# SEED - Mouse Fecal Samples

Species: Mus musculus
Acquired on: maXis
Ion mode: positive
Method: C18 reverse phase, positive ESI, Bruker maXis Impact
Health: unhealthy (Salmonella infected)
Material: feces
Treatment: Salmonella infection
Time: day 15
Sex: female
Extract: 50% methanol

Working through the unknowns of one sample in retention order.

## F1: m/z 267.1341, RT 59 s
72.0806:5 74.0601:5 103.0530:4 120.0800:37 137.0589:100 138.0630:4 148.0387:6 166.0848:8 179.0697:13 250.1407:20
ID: Ion formula probably C13H19N2O4+. This scan alone may not settle the call.
Peak assignments: 179.0697 = C10H11O3+ (C3H8N2O lost); 148.0387 = C8H6NO2+; 137.0589 = C8H9O2+; 120.0800 = C8H10N+; 74.0601 = C3H8NO+; 72.0806 = C4H10N+

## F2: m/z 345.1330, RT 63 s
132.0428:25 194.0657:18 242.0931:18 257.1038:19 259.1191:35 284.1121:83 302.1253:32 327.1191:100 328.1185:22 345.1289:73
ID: Unknown.

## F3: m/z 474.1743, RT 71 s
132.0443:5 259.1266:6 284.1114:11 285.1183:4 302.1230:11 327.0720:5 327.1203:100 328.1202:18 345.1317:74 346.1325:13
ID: Likely Folinic acid, Nc1nc(=O)c2c([nH]1)NCC(CNc1ccc(C(=O)NC(CCC(=O)O)C(=O)O)cc1)N2C=O (C20H23N7O7, [M+H]+).
Structure candidates for C20H23N7O7 [M+H]+, most likely first: Folinic acid, Nc1nc(=O)c2c([nH]1)NCC(CNc1ccc(C(=O)NC(CCC(=O)O)C(=O)O)cc1)N2C=O (0.73); CN1C(=O)c2nc(N)nc(=O)n2CC1CNc1ccc(C(=O)NC(CCC(=O)O)C(=O)O)cc1 (0.05); 10-Formyltetrahydrofolate, Nc1nc2c(c(=O)[nH]1)NC(CN(C=O)c1ccc(C(=O)NC(CCC(=O)O)C(=O)O)cc1)CN2 (0.03); not listed (0.19)
Peak assignments: 327.1203 = C15H15N6O3+; 327.0720 = C15H11N4O5+; 285.1183 = C11H17N4O5+; 284.1114 = C13H18NO6+; 132.0443 = C8H6NO+

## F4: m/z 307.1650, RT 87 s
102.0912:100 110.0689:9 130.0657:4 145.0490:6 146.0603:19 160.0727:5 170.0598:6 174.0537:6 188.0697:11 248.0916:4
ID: C16H23N2O4+; most likely C16H22N2O4 as [M+H]+. No structure assigned.
Peak assignments: 188.0697 = C11H10NO2+; 174.0537 = C10H8NO2+; 146.0603 = C9H8NO+; 145.0490 = C6H9O4+; 130.0657 = C9H8N+; 102.0912 = C5H12NO+

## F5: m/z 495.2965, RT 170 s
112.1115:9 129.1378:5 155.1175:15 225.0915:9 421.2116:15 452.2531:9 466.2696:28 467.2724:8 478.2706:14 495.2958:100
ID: C28H39N4O4+; most likely C28H38N4O4 as [M+H]+. No structure assigned. Class: Macrolactams.
Structure candidates for C28H38N4O4 [M+H]+, most likely first: O=C1CC2NCCCNCCCCN(CCCN1)C(=O)CCc1ccc(O)c(c1)Oc1ccc2cc1 (in silico) (0.17); not listed (0.83)
Peak assignments: 495.2958 = precursor; 478.2706 = C28H36N3O4+ (NH3 lost); 466.2696 = C27H36N3O4+ (CH3N lost); 452.2531 = C26H34N3O4+ (C2H5N lost); 421.2116 = C25H29N2O4+ (C3H10N2 lost); 225.0915 = C15H13O2+; 155.1175 = C8H15N2O+; 129.1378 = C7H17N2+; 112.1115 = C7H14N+

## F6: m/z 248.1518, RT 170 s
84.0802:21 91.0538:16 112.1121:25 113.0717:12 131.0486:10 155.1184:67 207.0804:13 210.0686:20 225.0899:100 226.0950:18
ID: Small ions: 112.1121 C7H14N+, 84.0802 C5H10N+.

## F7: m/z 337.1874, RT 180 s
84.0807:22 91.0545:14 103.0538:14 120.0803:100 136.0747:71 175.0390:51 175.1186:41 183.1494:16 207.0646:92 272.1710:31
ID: Small ions: 120.0803 C8H10N+, 103.0538 C8H7+, 91.0545 C7H7+, 84.0807 C5H10N+.

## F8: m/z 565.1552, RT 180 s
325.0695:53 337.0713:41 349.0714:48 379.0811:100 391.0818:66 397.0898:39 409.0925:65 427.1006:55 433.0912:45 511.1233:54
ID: Ion formula C26H29O14+; adduct and structure open.

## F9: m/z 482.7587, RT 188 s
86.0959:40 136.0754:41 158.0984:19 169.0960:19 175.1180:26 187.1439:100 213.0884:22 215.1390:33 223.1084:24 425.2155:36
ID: Small ions: 136.0754 C8H10NO+, 86.0959 C5H12N+.

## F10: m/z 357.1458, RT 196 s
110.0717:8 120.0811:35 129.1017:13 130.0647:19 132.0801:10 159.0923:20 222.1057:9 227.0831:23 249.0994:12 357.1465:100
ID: Ion formula probably C20H17N6O+.
Structure candidates for C20H16N6O [M+H]+, most likely first: Cc1cc(C#N)cc(C)c1Oc1cc(N)nc(Nc2ccc(C#N)cc2)n1 (0.10); not listed (0.90)
Peak assignments: 357.1465 = precursor; 249.0994 = C14H11N5+•; 159.0923 = C10H11N2+; 132.0801 = C9H10N+; 130.0647 = C9H8N+; 120.0811 = C8H10N+; 110.0717 = C5H8N3+

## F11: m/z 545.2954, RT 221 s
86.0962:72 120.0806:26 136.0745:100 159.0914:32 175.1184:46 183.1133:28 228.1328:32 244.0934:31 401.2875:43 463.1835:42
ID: Small ions: 159.0914 C10H11N2+, 120.0806 C8H10N+, 86.0962 C5H12N+.

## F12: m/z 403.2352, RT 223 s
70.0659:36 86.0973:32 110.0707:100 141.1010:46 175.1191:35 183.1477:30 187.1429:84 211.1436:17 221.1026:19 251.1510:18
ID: Small ions: 110.0707 C5H8N3+.

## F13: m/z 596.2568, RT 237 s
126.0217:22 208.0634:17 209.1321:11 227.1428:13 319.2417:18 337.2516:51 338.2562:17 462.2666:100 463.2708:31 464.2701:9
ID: Ion formula C26H46NO10S2+; adduct and structure open.

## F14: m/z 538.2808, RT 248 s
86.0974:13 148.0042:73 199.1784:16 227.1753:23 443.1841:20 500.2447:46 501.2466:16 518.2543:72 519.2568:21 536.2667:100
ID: C26H45NNaO7S+; most likely C26H45NO7S as [M+Na]+. No structure assigned.

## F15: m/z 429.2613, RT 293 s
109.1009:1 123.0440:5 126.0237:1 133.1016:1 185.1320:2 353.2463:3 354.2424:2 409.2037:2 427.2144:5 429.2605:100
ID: Ion formula probably C24H38NaO5+.
Peak assignments: 429.2605 = precursor; 353.2463 = C24H33O2+ (H5NaO3 lost); 185.1320 = C14H17+; 133.1016 = C10H13+; 123.0440 = C7H7O2+; 109.1009 = C8H13+

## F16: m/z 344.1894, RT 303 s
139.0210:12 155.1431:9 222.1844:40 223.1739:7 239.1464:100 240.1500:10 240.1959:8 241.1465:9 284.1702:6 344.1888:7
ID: Ion formula probably C17H30NO4S+.
Peak assignments: 344.1888 = precursor; 240.1959 = C14H26NO2+; 239.1464 = C14H23OS+; 222.1844 = C14H24NO+; 155.1431 = C10H19O+; 139.0210 = C7H7OS+

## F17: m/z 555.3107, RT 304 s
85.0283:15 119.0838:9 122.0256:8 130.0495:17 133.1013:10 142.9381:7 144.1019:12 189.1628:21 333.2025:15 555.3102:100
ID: Small ions: 144.1019 C7H14NO2+, 133.1013 C10H13+, 130.0495 C5H8NO3+, 85.0283 C4H5O2+.

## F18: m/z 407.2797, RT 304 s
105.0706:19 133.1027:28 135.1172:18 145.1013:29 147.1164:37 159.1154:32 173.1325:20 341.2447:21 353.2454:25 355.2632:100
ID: Ion formula C24H39O5+; adduct and structure open.

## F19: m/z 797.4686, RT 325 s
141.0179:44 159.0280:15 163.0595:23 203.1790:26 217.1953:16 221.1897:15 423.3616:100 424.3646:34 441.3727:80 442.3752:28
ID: [M+H]+ of C42H68O14; a weak lead is Soyasaponin III, CC1(C)CC(O)C2(C)CCC3(C)C(=CCC4C5(C)CCC(OC6OC(C(=O)O)C(O)C(O)C6OC6OC(CO)C(O)C(O)C6O)C(C)(CO)C5CCC43C)C2C1 or something close to it.
Structure candidates for C42H68O14 [M+H]+, most likely first: Soyasaponin III, CC1(C)CC(O)C2(C)CCC3(C)C(=CCC4C5(C)CCC(OC6OC(C(=O)O)C(O)C(O)C6OC6OC(CO)C(O)C(O)C6O)C(C)(CO)C5CCC43C)C2C1 (0.69); CC1(C)CC2C3=CCC4C5(C)CCC(OC6OC(C(=O)O)C(O)C(O)C6OC6OC(CO)C(O)C(O)C6O)C(C)(CO)C5CCC4(C)C3(C)CCC2(C)CC1O (0.07); not listed (0.24)
Peak assignments: 441.3727 = C30H49O2+; 423.3616 = C30H47O+; 221.1897 = C15H25O+; 217.1953 = C16H25+; 203.1790 = C15H23+; 163.0595 = C6H11O5+; 159.0280 = C6H7O5+; 141.0179 = C6H5O4+

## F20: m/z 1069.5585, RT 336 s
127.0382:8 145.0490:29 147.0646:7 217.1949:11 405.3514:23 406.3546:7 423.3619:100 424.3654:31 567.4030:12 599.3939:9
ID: Likely Soyasaponin bg, CC1=C(O)C(=O)CC(OC2CC(C)(C)CC3C4=CCC5C6(C)CCC(OC7OC(C(=O)O)C(O)C(O)C7OC7OC(CO)C(O)C(O)C7OC7OC(C)C(O)C(O)C7O)C(C)(CO)C6CCC5(C)C4(C)CCC23C)O1 or a close isomer (C54H84O21, [M+H]+).
Structure candidates for C54H84O21 [M+H]+, most likely first: Soyasaponin bg, CC1=C(O)C(=O)CC(OC2CC(C)(C)CC3C4=CCC5C6(C)CCC(OC7OC(C(=O)O)C(O)C(O)C7OC7OC(CO)C(O)C(O)C7OC7OC(C)C(O)C(O)C7O)C(C)(CO)C6CCC5(C)C4(C)CCC23C)O1 (0.72); not listed (0.28)
Peak assignments: 599.3939 = C36H55O7+; 423.3619 = C30H47O+; 405.3514 = C30H45+; 217.1949 = C16H25+; 147.0646 = C6H11O4+; 145.0490 = C6H9O4+; 127.0382 = C6H7O3+

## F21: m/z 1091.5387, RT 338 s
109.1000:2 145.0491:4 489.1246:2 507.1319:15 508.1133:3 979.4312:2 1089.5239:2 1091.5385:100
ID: Likely Soyasaponin bg, CC1=C(O)C(=O)CC(OC2CC(C)(C)CC3C4=CCC5C6(C)CCC(OC7OC(C(=O)O)C(O)C(O)C7OC7OC(CO)C(O)C(O)C7OC7OC(C)C(O)C(O)C7O)C(C)(CO)C6CCC5(C)C4(C)CCC23C)O1 or a close isomer (C54H84O21, [M+Na]+). Class: Prenol lipids.
Structure candidates for C54H84O21 [M+Na]+, most likely first: Soyasaponin bg, CC1=C(O)C(=O)CC(OC2CC(C)(C)CC3C4=CCC5C6(C)CCC(OC7OC(C(=O)O)C(O)C(O)C7OC7OC(CO)C(O)C(O)C7OC7OC(C)C(O)C(O)C7O)C(C)(CO)C6CCC5(C)C4(C)CCC23C)O1 (0.79); not listed (0.21)
Peak assignments: 1091.5385 = precursor; 145.0491 = C6H9O4+; 109.1000 = C8H13+

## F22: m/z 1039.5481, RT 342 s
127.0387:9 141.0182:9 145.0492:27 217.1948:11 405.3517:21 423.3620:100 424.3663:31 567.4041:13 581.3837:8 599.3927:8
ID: Likely 3-Rha(1-2)Ara(1-2)GluA-22-DDMP Soyasaponenol B (NMR), CC1=C(O)C(=O)CC(OC2CC(C)(C)CC3C4=CCC5C6(C)CCC(OC7OC(C(=O)O)C(O)C(O)C7OC7OCC(O)C(O)C7OC7OC(C)C(O)C(O)C7O)C(C)(CO)C6CCC5(C)C4(C)CCC23C)O1 or a close isomer (C53H82O20, [M+H]+).
Structure candidates for C53H82O20 [M+H]+, most likely first: 3-Rha(1-2)Ara(1-2)GluA-22-DDMP Soyasaponenol B (NMR), CC1=C(O)C(=O)CC(OC2CC(C)(C)CC3C4=CCC5C6(C)CCC(OC7OC(C(=O)O)C(O)C(O)C7OC7OCC(O)C(O)C7OC7OC(C)C(O)C(O)C7O)C(C)(CO)C6CCC5(C)C4(C)CCC23C)O1 (0.80); not listed (0.20)
Peak assignments: 599.3927 = C36H55O7+; 581.3837 = C36H53O6+; 423.3620 = C30H47O+; 405.3517 = C30H45+; 217.1948 = C16H25+; 145.0492 = C6H9O4+; 141.0182 = C6H5O4+; 127.0387 = C6H7O3+

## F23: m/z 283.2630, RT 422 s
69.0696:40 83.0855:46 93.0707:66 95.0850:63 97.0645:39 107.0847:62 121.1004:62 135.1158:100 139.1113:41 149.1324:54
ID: C18H35O2+; most likely C18H34O2 as [M+H]+. No structure assigned. Class: Fatty Acyls.
Peak assignments: 149.1324 = C11H17+; 139.1113 = C9H15O+; 135.1158 = C10H15+; 121.1004 = C9H13+; 107.0847 = C8H11+; 97.0645 = C6H9O+; 95.0850 = C7H11+; 83.0855 = C6H11+; 69.0696 = C5H9+

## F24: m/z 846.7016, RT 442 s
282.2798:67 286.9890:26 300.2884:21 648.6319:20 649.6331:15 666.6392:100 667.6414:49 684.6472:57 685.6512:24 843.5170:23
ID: C48H96NO10+; most likely C48H95NO10 as [M+H]+. No structure assigned.

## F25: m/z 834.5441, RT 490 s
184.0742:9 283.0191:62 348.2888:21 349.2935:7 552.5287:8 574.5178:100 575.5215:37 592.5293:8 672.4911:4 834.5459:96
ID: Tentatively the lipid PI-Cer 35:0;O3 (C41H82NO12P, [M+Na]+). Another ion of the same compound would help confirm this.
Peak assignments: 834.5459 = precursor; 592.5293 = C37H70NO4+; 348.2888 = C22H38NO2+; 283.0191 = C6H13NaO9P+

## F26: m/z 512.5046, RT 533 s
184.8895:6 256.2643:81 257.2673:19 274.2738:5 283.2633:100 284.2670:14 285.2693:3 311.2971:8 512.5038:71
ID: Ion formula C32H66NO3+; adduct and structure open. This scan alone may not settle the call.

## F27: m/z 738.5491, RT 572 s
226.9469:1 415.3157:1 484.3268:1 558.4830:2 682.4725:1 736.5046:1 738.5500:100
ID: Ion formula probably C40H77NNaO9+. This scan alone may not settle the call.

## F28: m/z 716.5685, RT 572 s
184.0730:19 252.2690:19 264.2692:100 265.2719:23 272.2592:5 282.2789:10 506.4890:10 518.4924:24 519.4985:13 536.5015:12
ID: Likely the lipid HexCer 34:1;O3 (C40H77NO9, [M+H]+).

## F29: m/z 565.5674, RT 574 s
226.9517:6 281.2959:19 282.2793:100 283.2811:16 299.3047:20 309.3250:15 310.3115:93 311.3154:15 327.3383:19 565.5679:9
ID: Ion formula probably C36H73N2O2+. The call may need more than this one scan.

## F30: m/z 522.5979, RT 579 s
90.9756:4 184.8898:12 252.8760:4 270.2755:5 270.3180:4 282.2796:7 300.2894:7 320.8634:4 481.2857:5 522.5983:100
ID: Ion formula probably C36H76N+. This scan alone may not settle the call.

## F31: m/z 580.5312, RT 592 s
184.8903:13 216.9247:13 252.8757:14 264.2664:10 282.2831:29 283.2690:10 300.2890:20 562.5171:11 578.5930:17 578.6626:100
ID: Ion formula probably C36H70NO4+. This scan alone may not settle the call. Some main peaks are unassigned, so the spectrum may be mixed.

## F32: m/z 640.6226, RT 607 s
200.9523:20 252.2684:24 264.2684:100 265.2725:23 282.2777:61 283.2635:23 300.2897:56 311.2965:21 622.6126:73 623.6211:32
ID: C40H82NO4+; most likely C40H81NO4 as [M+H]+. No structure assigned. Class: Sphingolipids.
Peak assignments: 622.6126 = C40H80NO3+ (H2O lost); 300.2897 = C18H38NO2+; 283.2635 = C18H35O2+; 282.2777 = C18H36NO+; 264.2684 = C18H34N+; 252.2684 = C17H34N+

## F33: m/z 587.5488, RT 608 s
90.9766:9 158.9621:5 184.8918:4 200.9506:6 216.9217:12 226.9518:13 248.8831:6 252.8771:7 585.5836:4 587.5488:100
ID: Reads as inorganic or metal-containing ion.

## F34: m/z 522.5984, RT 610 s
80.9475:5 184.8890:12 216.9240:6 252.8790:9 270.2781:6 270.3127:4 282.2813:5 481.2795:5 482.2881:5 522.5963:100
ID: Ion formula probably C36H76N+. This scan alone may not settle the call.
